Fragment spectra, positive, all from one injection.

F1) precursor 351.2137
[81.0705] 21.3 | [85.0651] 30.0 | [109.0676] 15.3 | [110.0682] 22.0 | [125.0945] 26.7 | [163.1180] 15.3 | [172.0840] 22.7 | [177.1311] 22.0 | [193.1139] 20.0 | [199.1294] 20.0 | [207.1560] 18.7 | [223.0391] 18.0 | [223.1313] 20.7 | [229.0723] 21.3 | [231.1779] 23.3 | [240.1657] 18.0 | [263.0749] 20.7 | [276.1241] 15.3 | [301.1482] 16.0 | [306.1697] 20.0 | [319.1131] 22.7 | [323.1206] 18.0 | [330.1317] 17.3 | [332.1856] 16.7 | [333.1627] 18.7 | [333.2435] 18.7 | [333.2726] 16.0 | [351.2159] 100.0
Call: Best ion formula, uncertain: C20H31O5+. A better scan would help confirm this. Some main peaks are unassigned, so the spectrum may be mixed. RT = 267 s

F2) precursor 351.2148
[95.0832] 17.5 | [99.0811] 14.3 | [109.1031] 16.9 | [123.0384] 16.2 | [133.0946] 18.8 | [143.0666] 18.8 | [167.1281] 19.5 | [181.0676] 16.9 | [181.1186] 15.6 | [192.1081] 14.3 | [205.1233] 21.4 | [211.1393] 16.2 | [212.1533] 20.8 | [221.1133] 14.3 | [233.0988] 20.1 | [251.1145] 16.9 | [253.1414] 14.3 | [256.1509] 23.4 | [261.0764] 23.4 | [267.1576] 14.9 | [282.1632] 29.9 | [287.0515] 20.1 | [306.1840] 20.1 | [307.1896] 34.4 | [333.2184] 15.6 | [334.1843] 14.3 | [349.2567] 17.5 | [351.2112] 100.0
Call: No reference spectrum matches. Formula: undetermined. Fragments with one fitting formula: 109.1031 C8H13+. RT = 271 s

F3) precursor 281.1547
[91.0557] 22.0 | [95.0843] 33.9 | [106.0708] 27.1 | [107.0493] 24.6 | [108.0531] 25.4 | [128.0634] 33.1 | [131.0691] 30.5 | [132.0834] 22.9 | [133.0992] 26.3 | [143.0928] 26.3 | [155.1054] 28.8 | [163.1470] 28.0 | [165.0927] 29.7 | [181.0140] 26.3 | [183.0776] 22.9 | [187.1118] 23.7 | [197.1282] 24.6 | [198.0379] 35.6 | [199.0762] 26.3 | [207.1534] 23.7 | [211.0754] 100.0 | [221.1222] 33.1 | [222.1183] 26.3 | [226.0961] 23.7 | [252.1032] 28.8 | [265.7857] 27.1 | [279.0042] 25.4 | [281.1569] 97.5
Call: Best ion formula, uncertain: C19H21O2+. A better scan would help confirm this. Some main peaks are unassigned, so the spectrum may be mixed. RT = 271 s

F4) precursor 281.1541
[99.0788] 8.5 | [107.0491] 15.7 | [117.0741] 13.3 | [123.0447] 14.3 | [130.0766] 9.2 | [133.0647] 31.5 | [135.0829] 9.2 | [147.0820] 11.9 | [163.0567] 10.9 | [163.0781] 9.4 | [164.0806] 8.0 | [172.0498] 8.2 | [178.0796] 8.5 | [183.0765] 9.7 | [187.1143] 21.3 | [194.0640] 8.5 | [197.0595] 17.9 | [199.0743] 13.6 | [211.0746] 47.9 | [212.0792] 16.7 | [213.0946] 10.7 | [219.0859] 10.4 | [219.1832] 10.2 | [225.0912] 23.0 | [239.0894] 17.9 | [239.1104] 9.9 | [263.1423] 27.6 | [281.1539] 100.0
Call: Composition C19H21O2+; not identified further. RT = 272 s

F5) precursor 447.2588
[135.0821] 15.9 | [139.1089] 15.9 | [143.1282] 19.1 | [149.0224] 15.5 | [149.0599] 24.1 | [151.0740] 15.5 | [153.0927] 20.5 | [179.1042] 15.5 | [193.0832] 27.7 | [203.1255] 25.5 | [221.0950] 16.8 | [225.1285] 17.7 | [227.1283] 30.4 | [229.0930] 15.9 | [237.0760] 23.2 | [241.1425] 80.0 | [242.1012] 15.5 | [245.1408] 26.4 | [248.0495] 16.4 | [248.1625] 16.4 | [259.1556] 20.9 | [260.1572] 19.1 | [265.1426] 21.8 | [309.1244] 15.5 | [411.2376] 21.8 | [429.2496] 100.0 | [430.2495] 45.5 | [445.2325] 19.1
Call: Best ion formula, uncertain: C22H39O9+. RT = 274 s.
Fragment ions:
429.2496 C22H37O8+ (loss of H2O)
411.2376 C22H35O7+ (loss of 2 H2O)
259.1556 C13H23O5+
245.1408 C12H21O5+
241.1425 C13H21O4+
237.0760 C12H13O5+
229.0930 C7H17O8+
227.1283 C12H19O4+
225.1285 C16H17O+
221.0950 C16H13O+
203.1255 C10H19O4+
153.0927 C9H13O2+
151.0740 C9H11O2+
149.0599 C9H9O2+
149.0224 C8H5O3+
135.0821 C9H11O+

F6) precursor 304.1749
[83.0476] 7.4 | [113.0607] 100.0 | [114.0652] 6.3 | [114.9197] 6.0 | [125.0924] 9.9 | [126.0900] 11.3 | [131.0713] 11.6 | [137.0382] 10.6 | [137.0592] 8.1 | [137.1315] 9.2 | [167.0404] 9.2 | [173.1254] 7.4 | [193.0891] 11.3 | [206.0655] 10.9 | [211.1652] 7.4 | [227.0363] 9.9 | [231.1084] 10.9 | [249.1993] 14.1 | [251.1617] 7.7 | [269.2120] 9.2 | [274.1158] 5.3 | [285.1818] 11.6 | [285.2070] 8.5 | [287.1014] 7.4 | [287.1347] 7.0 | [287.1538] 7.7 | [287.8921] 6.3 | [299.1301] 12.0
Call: Best ion formula, uncertain: C14H26NO6+. A better scan would help confirm this. RT = 276 s.
Fragment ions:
206.0655 C7H12NO6+ (loss of C7H14)
137.1315 C10H17+
137.0592 C8H9O2+
131.0713 C6H11O3+
126.0900 C7H12NO+
113.0607 C6H9O2+
83.0476 C5H7O+
Chance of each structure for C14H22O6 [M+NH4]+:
C=C(C)C(=O)OCCOCCOCCOC(=O)C(=C)C: 0.18
other: 0.82

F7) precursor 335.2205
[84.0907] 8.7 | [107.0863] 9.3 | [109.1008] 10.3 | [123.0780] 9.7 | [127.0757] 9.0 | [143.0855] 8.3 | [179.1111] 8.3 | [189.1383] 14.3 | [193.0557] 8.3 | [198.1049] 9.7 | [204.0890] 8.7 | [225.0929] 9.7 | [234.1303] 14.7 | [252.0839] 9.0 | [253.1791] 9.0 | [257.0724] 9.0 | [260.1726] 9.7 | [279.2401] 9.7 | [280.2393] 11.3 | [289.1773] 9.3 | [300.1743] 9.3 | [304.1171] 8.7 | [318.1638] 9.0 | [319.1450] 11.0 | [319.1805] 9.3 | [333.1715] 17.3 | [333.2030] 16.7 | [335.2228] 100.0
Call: Best ion formula, uncertain: C20H31O4+. A better scan would help confirm this. RT = 289 s

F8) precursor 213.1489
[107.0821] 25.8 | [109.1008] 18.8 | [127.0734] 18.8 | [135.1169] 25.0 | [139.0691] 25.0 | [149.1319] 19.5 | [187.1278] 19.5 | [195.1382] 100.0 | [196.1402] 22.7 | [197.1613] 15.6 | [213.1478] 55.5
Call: Ion C12H21O3+, likely [M+H]+ of C12H20O3; structure open. RT = 294 s.
Fragment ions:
213.1478 precursor
195.1382 C12H19O2+ (loss of H2O)
149.1319 C11H17+ (loss of CH2O2 + H2O)
135.1169 C10H15+ (loss of C2H6O3)
109.1008 C8H13+
Chance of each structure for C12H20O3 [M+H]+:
CC1(C)C2CCC1(C)C(O)(CC(=O)O)C2: 0.10
CC1CCC2(O)C(CC(=O)OC2(C)C)C1: 0.08
6-hydroxy-6,11-dimethyl-1-oxaspiro[4.6]undecan-2-one, CC1CCCCC(C)(O)C12CCC(=O)O2: 0.03
other: 0.79

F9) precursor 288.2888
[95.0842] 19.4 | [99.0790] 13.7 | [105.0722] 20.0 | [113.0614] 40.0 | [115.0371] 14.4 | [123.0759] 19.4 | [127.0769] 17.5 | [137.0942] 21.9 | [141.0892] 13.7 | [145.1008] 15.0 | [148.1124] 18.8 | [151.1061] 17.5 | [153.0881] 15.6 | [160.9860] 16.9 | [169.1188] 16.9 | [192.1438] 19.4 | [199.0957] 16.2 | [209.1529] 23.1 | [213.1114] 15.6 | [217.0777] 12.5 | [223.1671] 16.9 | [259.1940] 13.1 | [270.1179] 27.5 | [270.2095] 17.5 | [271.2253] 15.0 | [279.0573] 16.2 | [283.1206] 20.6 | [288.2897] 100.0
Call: Best ion formula, uncertain: C17H38NO2+. A better scan would help confirm this. Some main peaks are unassigned, so the spectrum may be mixed. RT = 297 s

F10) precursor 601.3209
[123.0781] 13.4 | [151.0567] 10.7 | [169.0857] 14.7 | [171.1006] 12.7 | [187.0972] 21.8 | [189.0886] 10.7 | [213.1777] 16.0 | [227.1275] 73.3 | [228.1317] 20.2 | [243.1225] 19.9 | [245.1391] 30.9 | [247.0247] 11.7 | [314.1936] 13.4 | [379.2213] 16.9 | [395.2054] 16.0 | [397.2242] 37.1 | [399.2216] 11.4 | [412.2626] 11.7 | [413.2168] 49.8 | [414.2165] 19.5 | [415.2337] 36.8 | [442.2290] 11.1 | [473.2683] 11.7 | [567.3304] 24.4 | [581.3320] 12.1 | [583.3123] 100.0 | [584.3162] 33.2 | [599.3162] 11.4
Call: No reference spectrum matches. Formula: undetermined. Losses from the precursor: H2O to 583.3123, H2S to 567.3304. RT = 305 s

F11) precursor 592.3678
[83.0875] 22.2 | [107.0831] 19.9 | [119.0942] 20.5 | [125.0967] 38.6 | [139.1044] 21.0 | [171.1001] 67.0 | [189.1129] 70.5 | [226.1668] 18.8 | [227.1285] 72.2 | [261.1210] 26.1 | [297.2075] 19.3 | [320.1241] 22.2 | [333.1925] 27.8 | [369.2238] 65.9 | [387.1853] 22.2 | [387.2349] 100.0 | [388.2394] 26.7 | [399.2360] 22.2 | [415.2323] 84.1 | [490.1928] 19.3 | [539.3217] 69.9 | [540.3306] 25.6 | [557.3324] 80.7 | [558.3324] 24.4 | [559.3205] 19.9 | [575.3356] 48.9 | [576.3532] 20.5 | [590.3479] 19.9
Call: Composition C29H54NO11+; not identified further. A better scan would help confirm this. RT = 307 s.
Fragment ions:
558.3324 C28H48NO10+ (loss of CH6O)
557.3324 C29H49O10+ (loss of H2O + NH3)
539.3217 C29H47O9+ (loss of 2 H2O + NH3)
415.2323 C21H35O8+
399.2360 C21H35O7+
387.2349 C20H35O7+
387.1853 C15H31O11+
369.2238 C20H33O6+
333.1925 C16H29O7+
297.2075 C17H29O4+
227.1285 C12H19O4+
189.1129 C9H17O4+
171.1001 C9H15O3+
125.0967 C8H13O+

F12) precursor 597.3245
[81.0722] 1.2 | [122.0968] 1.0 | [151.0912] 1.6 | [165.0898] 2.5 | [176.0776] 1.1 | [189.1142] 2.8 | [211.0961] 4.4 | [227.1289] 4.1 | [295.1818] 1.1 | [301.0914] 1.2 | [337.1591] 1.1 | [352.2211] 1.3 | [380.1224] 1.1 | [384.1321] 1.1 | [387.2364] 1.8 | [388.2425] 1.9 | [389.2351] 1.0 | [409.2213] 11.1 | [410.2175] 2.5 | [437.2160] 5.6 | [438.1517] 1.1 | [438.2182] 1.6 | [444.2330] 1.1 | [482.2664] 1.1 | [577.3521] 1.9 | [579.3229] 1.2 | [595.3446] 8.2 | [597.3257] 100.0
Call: Best ion formula, uncertain: C29H50NaO11+. RT = 308 s.
Fragment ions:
597.3257 precursor
437.2160 C21H34NaO8+
337.1591 C16H26NaO6+
227.1289 C12H19O4+
189.1142 C9H17O4+

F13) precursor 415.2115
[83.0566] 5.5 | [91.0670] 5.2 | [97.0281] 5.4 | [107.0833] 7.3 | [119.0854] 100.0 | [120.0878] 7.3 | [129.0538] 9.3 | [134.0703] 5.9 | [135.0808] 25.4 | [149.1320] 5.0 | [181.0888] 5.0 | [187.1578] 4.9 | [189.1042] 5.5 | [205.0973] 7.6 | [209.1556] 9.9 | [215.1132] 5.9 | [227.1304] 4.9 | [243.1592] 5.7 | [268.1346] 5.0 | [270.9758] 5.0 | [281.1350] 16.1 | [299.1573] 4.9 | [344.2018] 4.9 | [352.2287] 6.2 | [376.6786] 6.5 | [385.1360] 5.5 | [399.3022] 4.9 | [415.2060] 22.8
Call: Ion C24H31O6+, likely [M+H]+ of C24H30O6; structure open. RT = 312 s.
Fragment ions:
281.1350 C22H17+
243.1592 C13H23O4+
227.1304 C12H19O4+
209.1556 C13H21O2+
149.1320 C11H17+
135.0808 C9H11O+
129.0538 C6H9O3+
119.0854 C9H11+
97.0281 C5H5O2+

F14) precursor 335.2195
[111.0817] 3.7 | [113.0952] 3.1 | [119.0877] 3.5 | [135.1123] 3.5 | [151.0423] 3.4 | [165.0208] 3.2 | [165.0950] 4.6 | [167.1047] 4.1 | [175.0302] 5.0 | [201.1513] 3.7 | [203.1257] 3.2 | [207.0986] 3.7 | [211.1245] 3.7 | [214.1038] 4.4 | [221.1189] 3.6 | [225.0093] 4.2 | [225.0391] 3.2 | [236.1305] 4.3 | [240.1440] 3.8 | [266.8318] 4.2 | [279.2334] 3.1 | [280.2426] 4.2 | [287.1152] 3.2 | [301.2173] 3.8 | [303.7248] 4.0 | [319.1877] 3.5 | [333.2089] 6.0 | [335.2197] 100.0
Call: Best ion formula, uncertain: C18H32NaO4+. This ion alone may not settle the call. RT = 315 s

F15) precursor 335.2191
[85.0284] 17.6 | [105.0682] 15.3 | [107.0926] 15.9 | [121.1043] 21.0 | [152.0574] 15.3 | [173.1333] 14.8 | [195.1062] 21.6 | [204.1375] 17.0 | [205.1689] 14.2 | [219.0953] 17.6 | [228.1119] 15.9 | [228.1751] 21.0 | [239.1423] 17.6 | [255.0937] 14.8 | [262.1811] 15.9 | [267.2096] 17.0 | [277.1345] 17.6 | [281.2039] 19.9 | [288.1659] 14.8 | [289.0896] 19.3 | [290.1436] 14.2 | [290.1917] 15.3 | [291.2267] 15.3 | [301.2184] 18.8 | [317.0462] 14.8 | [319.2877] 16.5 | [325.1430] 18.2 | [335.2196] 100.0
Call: Best ion formula, uncertain: C18H32NaO4+. This ion alone may not settle the call. Some main peaks are unassigned, so the spectrum may be mixed. RT = 318 s

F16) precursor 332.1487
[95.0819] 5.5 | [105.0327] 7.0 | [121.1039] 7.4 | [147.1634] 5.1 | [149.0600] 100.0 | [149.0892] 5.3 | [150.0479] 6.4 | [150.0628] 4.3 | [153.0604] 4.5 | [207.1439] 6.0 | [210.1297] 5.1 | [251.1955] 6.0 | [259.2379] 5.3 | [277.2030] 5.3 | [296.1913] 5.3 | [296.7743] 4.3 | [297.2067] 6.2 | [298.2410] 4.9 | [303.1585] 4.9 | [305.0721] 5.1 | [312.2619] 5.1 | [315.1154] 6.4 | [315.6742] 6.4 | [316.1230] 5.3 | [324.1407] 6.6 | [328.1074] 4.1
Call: Best ion formula, uncertain: C18H22NO5+. RT = 327 s.
Fragment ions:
210.1297 C15H16N+
149.0600 C9H9O2+
105.0327 C7H5O+

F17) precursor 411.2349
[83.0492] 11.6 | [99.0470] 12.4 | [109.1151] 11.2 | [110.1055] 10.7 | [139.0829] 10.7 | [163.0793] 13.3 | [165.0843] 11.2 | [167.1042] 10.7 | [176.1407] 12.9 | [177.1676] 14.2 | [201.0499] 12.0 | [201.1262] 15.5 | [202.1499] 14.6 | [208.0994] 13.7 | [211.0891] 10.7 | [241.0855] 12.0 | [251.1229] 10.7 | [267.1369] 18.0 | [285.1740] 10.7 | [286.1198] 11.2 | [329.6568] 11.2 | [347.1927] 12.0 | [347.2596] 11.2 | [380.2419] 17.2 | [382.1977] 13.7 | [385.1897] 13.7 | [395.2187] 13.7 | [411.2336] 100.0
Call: Composition C20H36NaO7+; not identified further. This ion alone may not settle the call. RT = 327 s

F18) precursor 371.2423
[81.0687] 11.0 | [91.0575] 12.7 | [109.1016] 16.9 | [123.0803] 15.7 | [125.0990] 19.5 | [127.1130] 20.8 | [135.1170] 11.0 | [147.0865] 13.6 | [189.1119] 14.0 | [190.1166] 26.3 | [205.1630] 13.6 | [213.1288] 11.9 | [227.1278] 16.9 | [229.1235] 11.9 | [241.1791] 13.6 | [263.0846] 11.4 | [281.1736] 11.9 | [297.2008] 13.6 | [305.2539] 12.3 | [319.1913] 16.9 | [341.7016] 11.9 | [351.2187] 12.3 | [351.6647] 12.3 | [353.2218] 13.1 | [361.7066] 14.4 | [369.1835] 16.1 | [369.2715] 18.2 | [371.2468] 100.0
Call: Best ion formula, uncertain: C20H35O6+. This ion alone may not settle the call. Some main peaks are unassigned, so the spectrum may be mixed. RT = 330 s

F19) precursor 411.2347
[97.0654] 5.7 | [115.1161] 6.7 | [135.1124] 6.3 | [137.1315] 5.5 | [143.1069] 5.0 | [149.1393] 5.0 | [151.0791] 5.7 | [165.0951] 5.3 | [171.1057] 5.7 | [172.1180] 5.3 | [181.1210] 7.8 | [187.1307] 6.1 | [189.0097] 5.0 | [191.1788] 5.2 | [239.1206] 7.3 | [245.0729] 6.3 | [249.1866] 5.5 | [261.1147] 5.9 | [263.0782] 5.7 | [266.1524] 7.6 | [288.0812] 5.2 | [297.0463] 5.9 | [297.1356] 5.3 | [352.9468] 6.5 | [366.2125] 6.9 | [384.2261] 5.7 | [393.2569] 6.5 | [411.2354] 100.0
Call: Composition C20H36NaO7+; not identified further. This ion alone may not settle the call. RT = 331 s

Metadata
MS platform: maXis
Study design: Healthy volunteers wore silver-threaded (X-Static) and non-silver T-shirts in alternating phases over about 11 weeks. Skin swabs from armpits, chest and back, plus shirt swabs, were profiled by LC-MS/MS to see how silver clothing changes skin chemistry and microbiome.
Run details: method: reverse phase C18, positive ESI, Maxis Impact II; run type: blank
Data set: Lululemon clothes study
